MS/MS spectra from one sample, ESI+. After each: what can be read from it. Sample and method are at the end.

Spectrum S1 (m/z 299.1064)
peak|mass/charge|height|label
1|299.1064|46|precursor
2|248.1154|15|C13H16N2O3+•
3|219.0775|6|C11H11N2O3+ (loss of C2H8OS)
4|166.0739|6|
5|152.0709|100|C8H10NO2+ (loss of C5H9NO2S)
6|150.0551|47|C8H8NO2+ (loss of C5H11NO2S)
7|134.0602|17|C8H8NO+ (loss of C5H11NO3S)
8|129.1024|6|C6H13N2O+ (loss of C7H6O3S)
9|110.0713|5|
10|86.0966|25|C5H12N+
11|84.0811|17|C5H10N+
12|72.0812|7|C4H10N+
13|70.0655|17|C4H8N+
Best ion formula, uncertain: C13H19N2O4S+. Confidence 0.84. Eluted at 147 s.

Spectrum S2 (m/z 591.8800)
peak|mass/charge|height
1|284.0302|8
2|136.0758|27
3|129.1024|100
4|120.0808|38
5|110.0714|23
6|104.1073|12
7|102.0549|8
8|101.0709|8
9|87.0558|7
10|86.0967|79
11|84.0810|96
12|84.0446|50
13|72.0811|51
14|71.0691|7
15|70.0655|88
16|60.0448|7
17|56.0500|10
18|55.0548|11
Low-mass fragments fit 136.0758 C8H10NO+, 129.1024 C6H13N2O+, 120.0808 C8H10N+, 110.0714 C5H8N3+, 104.1073 C5H14NO+, 102.0549 C4H8NO2+, 101.0709 C4H9N2O+, 87.0558 C3H7N2O+, 86.0967 C5H12N+, 84.0810 C5H10N+, 84.0446 C4H6NO+, 72.0811 C4H10N+, 70.0655 C4H8N+, 60.0448 C2H6NO+, 56.0500 C3H6N+, 55.0548 C4H7+. Possible markers: 136.0758 (tyrosine immonium), 120.0808 (phenylalanine immonium), 110.0714 (histidine immonium). Eluted at 235 s.

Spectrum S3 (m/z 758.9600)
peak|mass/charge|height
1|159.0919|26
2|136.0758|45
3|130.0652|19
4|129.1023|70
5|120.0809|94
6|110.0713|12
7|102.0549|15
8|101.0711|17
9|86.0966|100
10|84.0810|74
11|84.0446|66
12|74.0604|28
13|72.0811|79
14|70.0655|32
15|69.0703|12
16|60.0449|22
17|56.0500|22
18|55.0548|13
Low-mass fragments fit 159.0919 C10H11N2+, 136.0758 C8H10NO+, 130.0652 C9H8N+, 129.1023 C6H13N2O+, 120.0809 C8H10N+, 110.0713 C5H8N3+, 102.0549 C4H8NO2+, 101.0711 C4H9N2O+, 86.0966 C5H12N+, 84.0810 C5H10N+, 84.0446 C4H6NO+, 74.0604 C3H8NO+, 72.0811 C4H10N+, 70.0655 C4H8N+, 69.0703 C5H9+, 60.0449 C2H6NO+, 56.0500 C3H6N+, 55.0548 C4H7+. Possible markers: 159.0919 (tryptophan immonium), 136.0758 (tyrosine immonium), 130.0652 (indole methylene). Eluted at 239 s.

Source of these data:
Species: Mus musculus
Acquired on: Q Exactive
Material: ileum
Method: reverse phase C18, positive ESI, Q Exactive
Extract: methanol-water (1:1)
Dataset: ABX 3D Mouse Plates 1-16
